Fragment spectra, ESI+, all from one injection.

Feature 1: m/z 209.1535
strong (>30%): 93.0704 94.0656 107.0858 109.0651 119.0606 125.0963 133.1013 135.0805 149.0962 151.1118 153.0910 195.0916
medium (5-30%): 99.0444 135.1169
C13H21O2+; most likely C13H20O2 as [M+H]+. No structure assigned. Retention 133 s.
Fragment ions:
  93.0704 C7H9+
  99.0444 C5H7O2+
  107.0858 C8H11+
  109.0651 C7H9O+
  125.0963 C8H13O+
  135.1169 C10H15+
  151.1118 C10H15O+
  153.0910 C9H13O2+

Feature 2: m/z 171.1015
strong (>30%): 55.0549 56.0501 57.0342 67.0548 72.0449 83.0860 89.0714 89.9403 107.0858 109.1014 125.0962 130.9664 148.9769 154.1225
The ion is C9H15O3+. Retention 134 s.

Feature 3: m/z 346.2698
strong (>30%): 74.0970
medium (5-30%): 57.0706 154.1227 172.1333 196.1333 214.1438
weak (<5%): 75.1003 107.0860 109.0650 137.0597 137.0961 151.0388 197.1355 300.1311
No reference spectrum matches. Formula candidates: C17H36N3O4+, score 0.41. By mass alone: 172.1333 C9H18NO2+, 154.1227 C9H16NO+, 74.0970 C4H12N+. Retention 134 s.

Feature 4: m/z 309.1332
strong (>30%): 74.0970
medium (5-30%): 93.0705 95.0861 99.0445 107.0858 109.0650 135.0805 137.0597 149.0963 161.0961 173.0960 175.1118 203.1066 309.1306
Ion formula probably C16H21O6+. Retention 135 s.
Fragment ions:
  93.0705 C7H9+
  95.0861 C7H11+
  99.0445 C5H7O2+
  107.0858 C8H11+
  109.0650 C7H9O+
  137.0597 C8H9O2+
  161.0961 C11H13O+
  173.0960 C12H13O+
  175.1118 C12H15O+
  203.1066 C13H15O2+
  309.1306 precursor

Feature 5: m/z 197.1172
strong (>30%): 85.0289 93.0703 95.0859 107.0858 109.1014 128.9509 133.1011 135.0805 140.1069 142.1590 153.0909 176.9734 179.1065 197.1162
C11H17O3+; most likely C11H16O3 as [M+H]+. No structure assigned. Retention 136 s.
Fragment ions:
  85.0289 C4H5O2+
  93.0703 C7H9+
  95.0859 C7H11+
  107.0858 C8H11+
  109.1014 C8H13+
  153.0909 C9H13O2+
  179.1065 C11H15O2+
  197.1162 precursor

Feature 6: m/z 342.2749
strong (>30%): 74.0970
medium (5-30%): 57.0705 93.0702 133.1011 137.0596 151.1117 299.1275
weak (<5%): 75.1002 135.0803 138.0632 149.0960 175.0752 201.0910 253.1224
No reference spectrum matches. Formula candidates: C18H36N3O3+, score 0.46. By mass alone: 151.1117 C10H15O+, 93.0702 C7H9+, 74.0970 C4H12N+. Retention 136 s.

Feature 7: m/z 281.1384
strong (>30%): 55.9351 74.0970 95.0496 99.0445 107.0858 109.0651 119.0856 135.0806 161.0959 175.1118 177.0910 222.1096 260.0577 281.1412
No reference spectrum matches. Formula: undetermined. Neutral losses: C6H10O5 to 119.0856. By mass alone: 119.0856 C9H11+, 109.0651 C7H9O+, 107.0858 C8H11+, 99.0445 C5H7O2+, 95.0496 C6H7O+, 74.0970 C4H12N+. Retention 137 s.

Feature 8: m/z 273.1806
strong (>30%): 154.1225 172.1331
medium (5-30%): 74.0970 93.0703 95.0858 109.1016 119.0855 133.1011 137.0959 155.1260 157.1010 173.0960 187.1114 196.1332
Ion formula probably C13H25N2O4+. Retention 137 s.
Fragment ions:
  74.0970 C4H12N+
  93.0703 C7H9+
  95.0858 C7H11+
  109.1016 C8H13+
  119.0855 C9H11+
  137.0959 C9H13O+
  154.1225 C9H16NO+
  157.1010 C12H13+
  172.1331 C9H18NO2+
  173.0960 C12H13O+
  196.1332 C11H18NO2+

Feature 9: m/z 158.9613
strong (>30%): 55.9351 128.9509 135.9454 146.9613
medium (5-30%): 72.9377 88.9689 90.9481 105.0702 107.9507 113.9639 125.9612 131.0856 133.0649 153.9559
Likely inorganic or metal-containing ion. Retention 138 s.

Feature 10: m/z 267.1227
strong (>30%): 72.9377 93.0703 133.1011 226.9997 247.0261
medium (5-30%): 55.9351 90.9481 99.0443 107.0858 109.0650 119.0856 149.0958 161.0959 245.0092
C14H19O5+; most likely C14H18O5 as [M+H]+. No structure assigned. Retention 139 s.
Fragment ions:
  93.0703 C7H9+
  99.0443 C5H7O2+
  107.0858 C8H11+
  109.0650 C7H9O+
  119.0856 C9H11+
  161.0959 C11H13O+

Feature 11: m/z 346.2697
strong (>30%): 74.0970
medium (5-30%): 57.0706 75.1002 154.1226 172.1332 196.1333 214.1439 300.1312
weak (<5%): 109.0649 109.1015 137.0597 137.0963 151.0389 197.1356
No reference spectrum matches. Formula candidates: C17H36N3O4+, score 0.48. By mass alone: 172.1332 C9H18NO2+, 154.1226 C9H16NO+, 74.0970 C4H12N+. Retention 140 s.

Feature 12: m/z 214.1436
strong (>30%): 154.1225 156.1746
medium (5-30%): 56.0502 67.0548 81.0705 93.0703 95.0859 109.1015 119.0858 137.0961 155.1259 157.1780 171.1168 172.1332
The ion is C11H20NO3+. This ion alone may not settle the call. Retention 140 s.
Fragment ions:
  67.0548 C5H7+
  81.0705 C6H9+
  93.0703 C7H9+
  95.0859 C7H11+
  109.1015 C8H13+
  119.0858 C9H11+
  137.0961 C9H13O+
  154.1225 C9H16NO+
  172.1332 C9H18NO2+

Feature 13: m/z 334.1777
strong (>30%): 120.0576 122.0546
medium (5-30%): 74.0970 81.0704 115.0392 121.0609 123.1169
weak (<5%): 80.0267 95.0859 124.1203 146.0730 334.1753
C16H29ClNO4+; most likely C16H28ClNO4 as [M+H]+. No structure assigned. This scan alone may not settle the call. Retention 141 s.
Fragment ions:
  74.0970 C4H12N+
  81.0704 C6H9+
  115.0392 C5H7O3+
  120.0576 C5H11ClN+
  123.1169 C9H15+
  334.1753 precursor
Possible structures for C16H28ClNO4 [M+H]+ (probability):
  0.10 CC1(C)CC(OC(=O)CCCC(=O)O)CC(C)(C)N1CCCl (in silico)
  0.90 something else

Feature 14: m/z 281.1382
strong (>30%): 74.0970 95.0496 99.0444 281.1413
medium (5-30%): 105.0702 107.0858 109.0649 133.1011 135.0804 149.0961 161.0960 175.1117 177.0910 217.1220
C15H21O5+; most likely C15H20O5 as [M+H]+. No structure assigned. Retention 143 s.
Fragment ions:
  95.0496 C6H7O+
  99.0444 C5H7O2+
  105.0702 C8H9+
  107.0858 C8H11+
  109.0649 C7H9O+
  161.0960 C11H13O+
  175.1117 C12H15O+
  177.0910 C11H13O2+
  217.1220 C14H17O2+
  281.1413 precursor

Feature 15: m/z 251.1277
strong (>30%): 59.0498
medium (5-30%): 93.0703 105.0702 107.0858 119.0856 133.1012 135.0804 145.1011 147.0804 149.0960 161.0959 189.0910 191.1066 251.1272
The ion is C14H19O4+. This scan alone may not settle the call. Retention 143 s.
Fragment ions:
  59.0498 C3H7O+
  93.0703 C7H9+
  105.0702 C8H9+
  107.0858 C8H11+
  119.0856 C9H11+
  161.0959 C11H13O+
  189.0910 C12H13O2+
  191.1066 C12H15O2+
  251.1272 precursor

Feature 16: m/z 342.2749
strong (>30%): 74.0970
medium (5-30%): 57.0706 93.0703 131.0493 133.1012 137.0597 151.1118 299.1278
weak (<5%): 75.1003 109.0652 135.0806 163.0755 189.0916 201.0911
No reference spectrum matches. Formula candidates: C18H36N3O3+, score 0.52. Top candidate: [M+H]+ of C18H35N3O3. Assuming C18H36N3O3+: fragment formulas: 151.1118 C10H15O+, 137.0597 C8H9O2+, 131.0493 C9H7O+, 93.0703 C7H9+, 74.0970 C4H12N+, 57.0706 C4H9+. Retention 144 s.

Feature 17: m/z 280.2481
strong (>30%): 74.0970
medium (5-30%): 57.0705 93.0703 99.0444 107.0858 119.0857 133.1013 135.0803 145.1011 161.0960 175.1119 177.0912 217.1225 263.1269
Ion formula probably C14H34NO4+. The call may need more than this one scan. Retention 144 s.
Fragment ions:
  57.0705 C4H9+
  93.0703 C7H9+
  99.0444 C5H7O2+
  107.0858 C8H11+
  119.0857 C9H11+

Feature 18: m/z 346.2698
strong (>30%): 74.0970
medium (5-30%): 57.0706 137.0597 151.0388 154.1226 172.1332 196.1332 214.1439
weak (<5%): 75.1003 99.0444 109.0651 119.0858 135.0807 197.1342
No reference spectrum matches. Formula candidates: C17H36N3O4+, score 0.30. By mass alone: 172.1332 C9H18NO2+, 154.1226 C9H16NO+, 74.0970 C4H12N+. Retention 145 s.

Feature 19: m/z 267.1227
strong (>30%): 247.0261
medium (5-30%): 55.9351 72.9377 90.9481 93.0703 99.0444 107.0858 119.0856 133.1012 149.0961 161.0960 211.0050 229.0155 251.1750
Ion formula probably C14H19O5+. The call may need more than this one scan. Much of the strong signal is not assigned to this ion. Retention 146 s.

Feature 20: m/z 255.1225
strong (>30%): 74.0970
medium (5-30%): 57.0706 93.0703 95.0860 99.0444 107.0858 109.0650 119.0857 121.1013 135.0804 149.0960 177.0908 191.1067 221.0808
C13H19O5+; most likely C13H18O5 as [M+H]+. No structure assigned. Much of the strong signal is not assigned to this ion. Retention 146 s.

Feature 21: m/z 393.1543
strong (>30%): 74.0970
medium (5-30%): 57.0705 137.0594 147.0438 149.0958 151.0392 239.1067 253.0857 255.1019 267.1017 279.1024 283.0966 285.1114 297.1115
C20H25O8+; most likely C20H24O8 as [M+H]+. No structure assigned. Retention 146 s.

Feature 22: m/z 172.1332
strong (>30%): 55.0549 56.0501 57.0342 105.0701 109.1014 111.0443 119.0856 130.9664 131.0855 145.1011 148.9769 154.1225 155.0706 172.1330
The ion is C9H18NO2+. Retention 147 s.
Fragment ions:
  55.0549 C4H7+
  56.0501 C3H6N+
  57.0342 C3H5O+
  105.0701 C8H9+
  109.1014 C8H13+
  119.0856 C9H11+
  154.1225 C9H16NO+
  172.1330 precursor

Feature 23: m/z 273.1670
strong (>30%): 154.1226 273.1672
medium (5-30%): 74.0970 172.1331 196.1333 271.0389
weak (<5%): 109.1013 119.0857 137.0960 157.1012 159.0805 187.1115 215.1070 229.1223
The ion is C12H26NaO5+. This ion alone may not settle the call. Retention 147 s.

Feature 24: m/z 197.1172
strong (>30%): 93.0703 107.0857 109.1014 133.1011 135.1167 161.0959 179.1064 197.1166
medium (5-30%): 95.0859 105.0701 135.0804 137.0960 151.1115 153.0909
Likely Loliolide, CC1(C)CC(O)CC2(C)OC(=O)C=C12 (C11H16O3, [M+H]+). Likely class: Benzofurans. Retention 148 s.
Fragment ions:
  93.0703 C7H9+
  95.0859 C7H11+
  105.0701 C8H9+
  107.0857 C8H11+
  109.1014 C8H13+
  135.1167 C10H15+
  137.0960 C9H13O+
  151.1115 C10H15O+
  153.0909 C9H13O2+
  161.0959 C11H13O+
  179.1064 C11H15O2+
  197.1166 precursor
Possible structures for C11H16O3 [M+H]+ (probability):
  0.80 Loliolide, CC1(C)CC(O)CC2(C)OC(=O)C=C12
  0.20 something else

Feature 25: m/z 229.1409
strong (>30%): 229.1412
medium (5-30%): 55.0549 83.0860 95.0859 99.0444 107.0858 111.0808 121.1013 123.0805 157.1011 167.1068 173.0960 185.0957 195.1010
Ion formula probably C10H22NaO4+. This ion alone may not settle the call. Retention 148 s.
Fragment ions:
  55.0549 C4H7+
  83.0860 C6H11+
  95.0859 C7H11+
  99.0444 C5H7O2+
  107.0858 C8H11+
  111.0808 C7H11O+
  229.1412 precursor

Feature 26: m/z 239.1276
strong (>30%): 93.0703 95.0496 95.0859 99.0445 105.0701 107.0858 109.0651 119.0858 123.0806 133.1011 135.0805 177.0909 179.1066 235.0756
The ion is C13H19O4+. Retention 148 s.
Fragment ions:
  93.0703 C7H9+
  95.0496 C6H7O+
  95.0859 C7H11+
  99.0445 C5H7O2+
  105.0701 C8H9+
  107.0858 C8H11+
  109.0651 C7H9O+
  119.0858 C9H11+
  177.0909 C11H13O2+
  179.1066 C11H15O2+

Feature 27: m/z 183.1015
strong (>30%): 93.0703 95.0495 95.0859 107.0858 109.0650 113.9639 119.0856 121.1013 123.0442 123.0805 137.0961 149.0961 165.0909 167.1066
The ion is C10H15O3+. This scan alone may not settle the call. Retention 149 s.
Fragment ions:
  93.0703 C7H9+
  95.0495 C6H7O+
  95.0859 C7H11+
  107.0858 C8H11+
  109.0650 C7H9O+
  119.0856 C9H11+
  123.0442 C7H7O2+
  137.0961 C9H13O+
  165.0909 C10H13O2+

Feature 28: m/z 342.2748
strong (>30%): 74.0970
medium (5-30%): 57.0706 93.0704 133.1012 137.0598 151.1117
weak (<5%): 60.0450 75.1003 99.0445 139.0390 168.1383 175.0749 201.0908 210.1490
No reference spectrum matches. Formula candidates: C18H36N3O3+, score 0.50. Top candidate: [M+H]+ of C18H35N3O3. Assuming C18H36N3O3+: fragment formulas: 151.1117 C10H15O+, 137.0598 C8H9O2+, 93.0704 C7H9+, 74.0970 C4H12N+, 57.0706 C4H9+. Retention 149 s.

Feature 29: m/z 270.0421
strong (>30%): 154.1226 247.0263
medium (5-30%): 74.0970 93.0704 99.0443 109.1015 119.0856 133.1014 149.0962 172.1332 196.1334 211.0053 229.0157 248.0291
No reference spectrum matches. Formula: undetermined. By mass alone: 119.0856 C9H11+, 99.0443 C5H7O2+, 93.0704 C7H9+. Retention 149 s.

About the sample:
Source given for the study: environmental samples
MS platform: Q Exactive HF
Preparation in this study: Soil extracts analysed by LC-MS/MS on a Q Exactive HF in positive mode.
Material: forest soil
Setting: forest
Method: positive mode LC-MS/MS, Q Exactive HF
Project: Tuebingen Forest Soil Meta-Metabolome
Tags: Soil, Meta-Metabolome
MassIVE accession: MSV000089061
